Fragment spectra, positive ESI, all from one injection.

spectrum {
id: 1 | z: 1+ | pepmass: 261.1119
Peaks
43.0547 / 126 C3H7+
84.0444 / 124
129.0687 / 104 C10H9+
131.0004 / 48
139.0063 / 331
140.9950 / 100
172.0879 / 999 C12H12O+•
173.0963 / 440 C12H13O+
174.0955 / 66
210.0685 / 55
215.1050 / 96 C14H15O2+
261.1100 / 196 precursor
}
C15H17O4+; most likely C15H16O4 as [M+H]+. No structure assigned. Observed at 3.6 min.
Ranked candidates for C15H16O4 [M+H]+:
CC1=CC(=O)C2=C(C)CC(=O)C3C(C)C(=O)OC3C12, p=0.04
COc1ccc(C2=CC(=O)CCC2C(=O)O)cc1C, p=0.04
C=C1C(=O)OC2CC3(C)C(=O)C=C(CC)OC3=CC12, p=0.03
none of these, p=0.89

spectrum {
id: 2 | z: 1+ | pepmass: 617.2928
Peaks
43.0172 / 682 C2H3O+
55.0535 / 400 C4H7+
95.0486 / 390 C6H7O+
123.1165 / 468 C9H15+
133.0997 / 510
152.0721 / 390
157.0624 / 245 C9H10NaO+
161.0948 / 999 C11H13O+
169.1006 / 393 C13H13+
175.1382 / 298
187.0756 / 347 C12H11O2+
189.0907 / 655 C12H13O2+
205.0847 / 317 C12H13O3+
213.0921 / 410 C14H13O2+
233.1178 / 401 C14H17O3+
239.0783 / 258
282.0802 / 286
421.1901 / 261
}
Best ion formula, uncertain: C31H46NaO11+. A better scan would help confirm this. Observed at 3.7 min.
Ranked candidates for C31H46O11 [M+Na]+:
COC1C(O)C(C)OC(OC2CC3CCC4C(CCC5(C)C(C6=CC(=O)OC6)CCC45O)C3(O)C(OC(C)=O)C2)C1O, p=0.13
CCC(C)CCCCC(=O)OC1C(O)C(C)=C2C1C(C)(OC(C)=O)CC(OC(=O)C=C(C)C)C1(O)C2OC(=O)C1(C)O (in silico), p=0.03
none of these, p=0.84

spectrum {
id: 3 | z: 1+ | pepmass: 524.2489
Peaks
83.0490 / 506 C5H7O+
171.1016 / 606 C9H15O3+
199.0966 / 301 C10H15O4+
279.1216 / 101 C15H19O5+
407.1706 / 999 C21H27O8+
408.1713 / 46
}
Tentatively Neohelmanthicin A, CC=C(C)C(=O)OC(c1cc(OC)c2c(c1)OCO2)C(C)OC(=O)C(C)(O)C(C)OC(=O)C(C)=CC (C26H34O10, [M+NH4]+). Class: Benzodioxoles. Observed at 3.4 min.
Ranked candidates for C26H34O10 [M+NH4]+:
Neohelmanthicin A, CC=C(C)C(=O)OC(c1cc(OC)c2c(c1)OCO2)C(C)OC(=O)C(C)(O)C(C)OC(=O)C(C)=CC, p=0.53
CC=C(C)C(=O)OC(c1cc(OC)c2c(c1)OCO2)C(C)OC(=O)C(C)(OC(=O)C(C)=CC)C(C)O, p=0.04
none of these, p=0.43

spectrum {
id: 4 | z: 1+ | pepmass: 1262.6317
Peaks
83.0488 / 202 C5H7O+
99.0803 / 159 C6H11O+
143.0856 / 452 C11H11+
161.0959 / 184 C11H13O+
189.0910 / 223 C12H13O2+
199.0746 / 154 C13H11O2+
205.0863 / 152 C12H13O3+
215.1067 / 231 C14H15O2+
217.0866 / 348 C13H13O3+
231.1014 / 484 C14H15O3+
259.0966 / 372 C15H15O4+
277.1072 / 534 C15H17O5+
319.1546 / 280 C18H23O5+
347.1497 / 301 C19H23O6+
349.1641 / 172 C19H25O6+
365.1593 / 178 C19H25O7+
447.2013 / 124 C24H31O8+
463.2330 / 999 C25H35O8+
}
C64H96NO24+; most likely C32H46O12 as [2M+NH4]+. No structure assigned. This ion alone may not settle the call. Observed at 3.6 min.

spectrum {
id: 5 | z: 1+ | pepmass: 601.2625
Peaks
143.0852 / 51 C11H11+
189.0903 / 46 C12H13O2+
213.0901 / 41 C14H13O2+
215.1061 / 111 C14H15O2+
231.1001 / 43
249.1108 / 58
259.0960 / 104 C15H15O4+
260.0996 / 71
277.1067 / 151 C15H17O5+
278.1108 / 65
341.1355 / 116
421.2233 / 75 C23H33O7+
424.2264 / 40 C26H32O5+•
441.1885 / 126
501.2062 / 55 C25H34NaO9+
541.2416 / 187
560.2228 / 39 C27H37NaO11+•
601.2620 / 999 precursor
}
C30H42NaO11+; most likely C30H42O11 as [M+Na]+. No structure assigned. A better scan would help confirm this. Observed at 3.4 min.

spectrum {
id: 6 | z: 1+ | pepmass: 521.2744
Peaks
55.0536 / 187 C4H7+
57.0696 / 260 C4H9+
83.0490 / 999 C5H7O+
143.0849 / 143 C11H11+
147.0802 / 184 C10H11O+
161.0959 / 300 C11H13O+
171.0793 / 129 C12H11O+
187.1116 / 156 C13H15O+
189.0901 / 384 C12H13O2+
203.1055 / 139 C13H15O2+
213.0900 / 221 C14H13O2+
215.1066 / 317 C14H15O2+
231.1009 / 288 C14H15O3+
233.1171 / 214 C14H17O3+
249.1119 / 148 C14H17O4+
259.0959 / 364 C15H15O4+
277.1064 / 499 C15H17O5+
295.1170 / 583 C15H19O6+
}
C28H41O9+; most likely C28H40O9 as [M+H]+. No structure assigned. Observed at 3.4 min.

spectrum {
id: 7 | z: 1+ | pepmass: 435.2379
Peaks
81.0683 / 202
123.1157 / 300 C9H15+
139.1130 / 154
143.0846 / 275 C11H11+
159.0800 / 153 C11H11O+
171.0807 / 186 C12H11O+
185.0632 / 151
187.0743 / 150 C12H11O2+
189.0908 / 183 C12H13O2+
215.1057 / 752 C14H15O2+
231.0999 / 248 C14H15O3+
241.0859 / 473
249.1108 / 174 C14H17O4+
259.0972 / 645 C15H15O4+
277.1065 / 999 C15H17O5+
391.2118 / 388 C22H31O6+
419.6710 / 153
435.2379 / 579 precursor
}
C24H35O7+; most likely C24H34O7 as [M+H]+. No structure assigned. Observed at 3.7 min.

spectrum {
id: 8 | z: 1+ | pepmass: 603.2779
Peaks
57.0693 / 245 C4H9+
105.0697 / 77 C8H9+
125.0577 / 77 C5H10NaO2+
127.1100 / 98
147.0791 / 96 C10H11O+
161.0954 / 337 C11H13O+
170.0689 / 82
175.1106 / 83 C12H15O+
188.0825 / 177 C12H12O2+•
189.0902 / 999 C12H13O2+
210.0645 / 68
211.0737 / 64
213.0911 / 104 C14H13O2+
249.1527 / 96
263.1070 / 65 C18H15O2+
277.1042 / 87 C13H18NaO5+
299.0876 / 357 C15H16NaO5+
393.2320 / 95
}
Tentatively CC=C(C)C(=O)OC1C(C)=C2C(C1OC(=O)CCCCCCC)C(C)(OC(C)=O)CC(O)C1(O)C2OC(=O)C1(C)O (C30H44O11, [M+Na]+). A better scan would help confirm this. Observed at 3.2 min.
Ranked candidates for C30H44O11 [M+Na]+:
CC=C(C)C(=O)OC1C(C)=C2C(C1OC(=O)CCCCCCC)C(C)(OC(C)=O)CC(O)C1(O)C2OC(=O)C1(C)O, p=0.62
none of these, p=0.38

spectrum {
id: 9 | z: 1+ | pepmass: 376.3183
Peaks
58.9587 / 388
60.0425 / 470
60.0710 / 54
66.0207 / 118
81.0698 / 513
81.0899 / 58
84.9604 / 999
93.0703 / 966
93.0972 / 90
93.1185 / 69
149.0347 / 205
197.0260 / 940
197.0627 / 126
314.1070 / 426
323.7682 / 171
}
Small ions: 93.0703 C7H9+, 81.0698 C6H9+. Observed at 3.8 min.

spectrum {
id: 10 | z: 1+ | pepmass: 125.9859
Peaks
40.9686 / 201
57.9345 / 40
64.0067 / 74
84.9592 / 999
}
Likely inorganic or metal-containing ion. A better scan would help confirm this. Observed at 3.7 min.

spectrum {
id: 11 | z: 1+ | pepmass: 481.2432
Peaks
57.0694 / 54 C4H9+
127.1112 / 88 C8H15O+
147.0803 / 100 C10H11O+
161.0957 / 137 C11H13O+
189.0907 / 142 C12H13O2+
205.0859 / 46 C12H13O3+
213.0907 / 50 C14H13O2+
217.0858 / 59 C13H13O3+
231.1011 / 105 C14H15O3+
233.0810 / 196 C13H13O4+
241.0861 / 56 C15H13O3+
249.1118 / 151 C14H17O4+
251.0909 / 57 C13H15O5+
259.0964 / 167 C15H15O4+
277.1069 / 999 C15H17O5+
295.1179 / 162 C15H19O6+
377.1964 / 444 C21H29O6+
421.2224 / 486 C23H33O7+
}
Best ion formula, uncertain: C25H37O9+. Observed at 3.4 min.

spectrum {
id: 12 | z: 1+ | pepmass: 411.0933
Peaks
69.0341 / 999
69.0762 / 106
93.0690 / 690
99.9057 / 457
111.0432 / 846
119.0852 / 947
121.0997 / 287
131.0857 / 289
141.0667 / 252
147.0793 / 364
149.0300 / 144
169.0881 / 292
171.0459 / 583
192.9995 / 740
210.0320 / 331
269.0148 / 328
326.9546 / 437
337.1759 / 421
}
Likely siloxane background ion. A better scan would help confirm this. Observed at 3.5 min.

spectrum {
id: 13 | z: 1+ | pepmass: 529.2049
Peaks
55.0535 / 622 C4H7+
83.0486 / 999 C5H7O+
193.0827 / 113 C9H14NaO3+
}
Tentatively Neohelmanthicin A, CC=C(C)C(=O)OC(c1cc(OC)c2c(c1)OCO2)C(C)OC(=O)C(C)(O)C(C)OC(=O)C(C)=CC (C26H34O10, [M+Na]+). Observed at 3.3 min.
Ranked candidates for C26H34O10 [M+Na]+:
Neohelmanthicin A, CC=C(C)C(=O)OC(c1cc(OC)c2c(c1)OCO2)C(C)OC(=O)C(C)(O)C(C)OC(=O)C(C)=CC, p=0.60
none of these, p=0.40

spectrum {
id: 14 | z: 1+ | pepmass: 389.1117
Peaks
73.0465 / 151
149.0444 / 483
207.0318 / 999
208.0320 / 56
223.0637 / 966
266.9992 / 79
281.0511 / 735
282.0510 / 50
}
Likely siloxane background ion. Observed at 3.5 min.

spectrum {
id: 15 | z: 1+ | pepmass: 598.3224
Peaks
83.0490 / 174 C5H7O+
127.1110 / 112 C8H15O+
147.0801 / 103 C10H11O+
161.0954 / 156 C11H13O+
185.0590 / 82 C12H9O2+
189.0908 / 168 C12H13O2+
213.0914 / 88 C14H13O2+
215.1065 / 174 C14H15O2+
231.1013 / 209 C14H15O3+
233.0799 / 159 C13H13O4+
233.1158 / 76 C14H17O3+
241.0863 / 87 C15H13O3+
249.1114 / 134 C14H17O4+
259.0965 / 236 C15H15O4+
277.1070 / 999 C15H17O5+
295.1170 / 266 C15H19O6+
377.1953 / 357 C21H29O6+
421.2215 / 309 C23H33O7+
}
[M+NH4]+ of C30H44O11; a weak lead is CC=C(C)C(=O)OC1C(C)=C2C(C1OC(=O)CCCCCCC)C(C)(OC(C)=O)CC(O)C1(O)C2OC(=O)C1(C)O or something close to it. Class: Carboxylic acids and derivatives. Observed at 3.5 min.
Ranked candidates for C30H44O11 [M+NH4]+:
CC=C(C)C(=O)OC1C(C)=C2C(C1OC(=O)CCCCCCC)C(C)(OC(C)=O)CC(O)C1(O)C2OC(=O)C1(C)O, p=0.38
CC=C(C)C(=O)OC1C(C)=C2C(C1OC(=O)CCCCCCC)C(C)(OC(C)=O)CC1OC(=O)C(C)(O)C1(O)C2O, p=0.16
none of these, p=0.46

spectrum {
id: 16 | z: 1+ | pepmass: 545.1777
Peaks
55.0527 / 49
83.0490 / 694 C5H7O+
84.0505 / 49
139.0718 / 112
157.1026 / 102
193.0818 / 51
209.0588 / 524 C14H9O2+
210.0602 / 73
249.0862 / 57
255.0670 / 35
291.1233 / 261 C16H19O5+
445.1192 / 97
542.0392 / 29
545.1783 / 999 precursor
}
C26H34KO10+; most likely C26H34O10 as [M+K]+. No structure assigned. This ion alone may not settle the call. Observed at 3.3 min.

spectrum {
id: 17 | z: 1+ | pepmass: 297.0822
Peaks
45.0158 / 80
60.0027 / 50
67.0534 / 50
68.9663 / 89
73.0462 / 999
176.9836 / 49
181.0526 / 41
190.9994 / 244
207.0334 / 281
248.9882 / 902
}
Likely siloxane background ion. Observed at 3.5 min.

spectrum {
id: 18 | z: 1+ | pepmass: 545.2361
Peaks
55.0544 / 42 C4H7+
83.0487 / 452 C5H7O+
99.0791 / 58
187.1323 / 46 C10H19O3+
209.1144 / 999 C10H18NaO3+
291.1225 / 199 C16H19O5+
445.1839 / 443
545.2346 / 180 precursor
}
Likely Neohelmanthicin C, CC=C(C)C(=O)OC(c1cc(OC)c2c(c1)OCO2)C(C)OC(=O)C(C)(O)C(C)OC(=O)CCCCC (C27H38O10, [M+Na]+). Class: Benzodioxoles. Observed at 3.8 min.
Ranked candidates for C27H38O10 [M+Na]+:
Neohelmanthicin C, CC=C(C)C(=O)OC(c1cc(OC)c2c(c1)OCO2)C(C)OC(=O)C(C)(O)C(C)OC(=O)CCCCC, p=0.73
none of these, p=0.27

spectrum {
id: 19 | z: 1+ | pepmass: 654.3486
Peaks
43.0177 / 315 C2H3O+
43.0534 / 204 C3H7+
55.0533 / 192 C4H7+
57.0691 / 277 C4H9+
71.0850 / 369 C5H11+
83.0495 / 511 C5H7O+
143.0851 / 511 C11H11+
160.0878 / 350 C11H12O+•
161.0957 / 389 C11H13O+
171.0802 / 191 C12H11O+
185.0964 / 184 C13H13O+
189.0908 / 999 C12H13O2+
205.0850 / 260 C12H13O3+
213.0899 / 247 C14H13O2+
217.0857 / 165 C13H13O3+
231.1010 / 418 C14H15O3+
251.0902 / 277 C13H15O5+
277.1064 / 168 C15H17O5+
}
[M+NH4]+ of C33H48O12; a weak lead is C=C(C)C(=O)OC1C(C)=C2C(C1OC(=O)CCCCCCC)C(C)(OC(C)=O)CC(OC(=O)CCC)C1(O)C2OC(=O)C1(C)O or something close to it. Observed at 3.8 min.

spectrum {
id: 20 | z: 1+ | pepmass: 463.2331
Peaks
99.0794 / 549 C6H11O+
143.0847 / 856 C11H11+
171.0800 / 724 C12H11O+
185.0926 / 358
189.0909 / 715 C12H13O2+
203.1044 / 493
213.0883 / 493
215.1057 / 387 C14H15O2+
217.0835 / 542
231.1020 / 392 C14H15O3+
231.2098 / 340 C17H27+
251.0898 / 390 C13H15O5+
259.0959 / 459 C15H15O4+
277.1053 / 999 C15H17O5+
319.1533 / 674 C18H23O5+
347.1446 / 340
349.1618 / 454 C19H25O6+
463.2335 / 704 precursor
}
Best ion formula, uncertain: C25H35O8+. A better scan would help confirm this. Observed at 3.7 min.

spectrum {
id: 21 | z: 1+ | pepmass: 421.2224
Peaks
43.0173 / 354 C2H3O+
57.0694 / 950 C4H9+
127.1114 / 439 C8H15O+
143.0852 / 576 C11H11+
147.0802 / 468 C10H11O+
161.0957 / 733 C11H13O+
187.1109 / 319 C13H15O+
189.0909 / 902 C12H13O2+
205.0851 / 348 C12H13O3+
213.0907 / 691 C14H13O2+
215.1065 / 999 C14H15O2+
231.1012 / 525 C14H15O3+
233.0802 / 426 C13H13O4+
241.0862 / 341
251.0913 / 345 C13H15O5+
259.0969 / 311 C15H15O4+
277.1069 / 707 C15H17O5+
377.1953 / 299 C21H29O6+
}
Best ion formula, uncertain: C23H33O7+. Observed at 3.4 min.

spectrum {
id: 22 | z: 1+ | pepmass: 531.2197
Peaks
55.0539 / 50 C4H7+
83.0487 / 429 C5H7O+
173.1172 / 56 C9H17O3+
195.0991 / 999 C9H16NaO3+
291.1226 / 146 C16H19O5+
431.1676 / 360
531.2200 / 124 precursor
}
[M+Na]+ of C26H36O10; a weak lead is CC=C(C)C(=O)OC(c1cc(OC)c2c(c1)OCO2)C(C)OC(=O)C(C)(O)C(C)OC(=O)CC(C)C or something close to it. Class: Benzodioxoles. Observed at 3.4 min.
Ranked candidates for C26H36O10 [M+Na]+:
CC=C(C)C(=O)OC(c1cc(OC)c2c(c1)OCO2)C(C)OC(=O)C(C)(O)C(C)OC(=O)CC(C)C, p=0.37
CC=C(C)C(=O)OC(c1cc(OC)c2c(c1)OCO2)C(C)OC(=O)C(C)(O)C(C)OC(=O)C(C)CC, p=0.26
COc1cc(C(OC(=O)C=C(C)C)C(C)OC(=O)C(C)(O)C(C)OC(=O)CC(C)C)cc2c1OCO2, p=0.07
none of these, p=0.30

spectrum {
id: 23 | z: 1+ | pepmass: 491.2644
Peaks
57.0694 / 258 C4H9+
127.1105 / 381 C8H15O+
143.0846 / 922 C11H11+
173.0592 / 275 C11H9O2+
189.0897 / 516 C12H13O2+
213.0892 / 592 C14H13O2+
217.0849 / 502 C13H13O3+
221.0850 / 233
231.1013 / 575 C14H15O3+
241.0847 / 285 C15H13O3+
259.1333 / 184 C16H19O3+
277.1050 / 999 C15H17O5+
319.1561 / 458
347.1495 / 283 C19H23O6+
365.1586 / 280 C19H25O7+
365.8968 / 256
377.1920 / 275
491.2659 / 736 precursor
}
C27H39O8+; most likely C27H38O8 as [M+H]+. No structure assigned. Observed at 3.2 min.

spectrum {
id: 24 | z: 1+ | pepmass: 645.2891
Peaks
83.0489 / 37 C5H7O+
189.0906 / 56 C12H13O2+
213.0901 / 23 C14H13O2+
231.1012 / 51 C14H15O3+
237.0887 / 56 C14H14NaO2+
259.0956 / 31 C15H15O4+
277.1064 / 44 C15H17O5+
281.1508 / 25 C17H22NaO2+
309.1461 / 116
341.1364 / 46
353.1719 / 32
369.1304 / 93
387.1416 / 108
469.1832 / 103 C24H30NaO8+
485.2147 / 298
545.2363 / 124
585.2672 / 260 C30H42NaO10+
645.2887 / 999 precursor
}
C32H46NaO12+; most likely C32H46O12 as [M+Na]+. No structure assigned. Class: Carboxylic acids and derivatives. Observed at 3.6 min.
Ranked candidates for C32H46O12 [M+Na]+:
thapsigargicin, CC=C(C)C(=O)OC1C(C)=C2C(C1OC(=O)CCCCC)C(C)(OC(C)=O)CC(OC(=O)CCC)C1(O)C2OC(=O)C1(C)O, p=0.43
CC=C(C)C(=O)OC1C(C)=C2C(C1OC(=O)CCCCCCC)C(C)(OC(C)=O)CC(OC(C)=O)C1(O)C2OC(=O)C1(C)O, p=0.08
CC=C(C)C(=O)OC1C(C)=C2C(C1OC(=O)CCCC)C(C)(OC(C)=O)CC(OC(=O)C(C)CC)C1(O)C2OC(=O)C1(C)O, p=0.05
none of these, p=0.44

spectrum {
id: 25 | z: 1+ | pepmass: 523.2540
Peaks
43.0175 / 999 C2H3O+
43.0538 / 913 C3H7+
71.0853 / 522 C5H11+
128.0617 / 180 C10H8+•
143.0853 / 755 C11H11+
147.0799 / 371 C10H11O+
160.0878 / 464 C11H12O+•
161.0955 / 676 C11H13O+
171.0797 / 321 C12H11O+
172.0876 / 144 C12H12O+•
185.0954 / 163 C13H13O+
189.0907 / 860 C12H13O2+
203.1059 / 226 C13H15O2+
205.0854 / 290 C12H13O3+
213.0902 / 348 C14H13O2+
217.0852 / 144 C13H13O3+
231.1008 / 419 C14H15O3+
251.0908 / 266 C13H15O5+
}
Best ion formula, uncertain: C27H39O10+. Observed at 3.5 min.

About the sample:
Species: Thapsia garganica
Preparation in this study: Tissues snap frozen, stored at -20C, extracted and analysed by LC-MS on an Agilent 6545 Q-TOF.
Study: Thapsia Chemical Defense
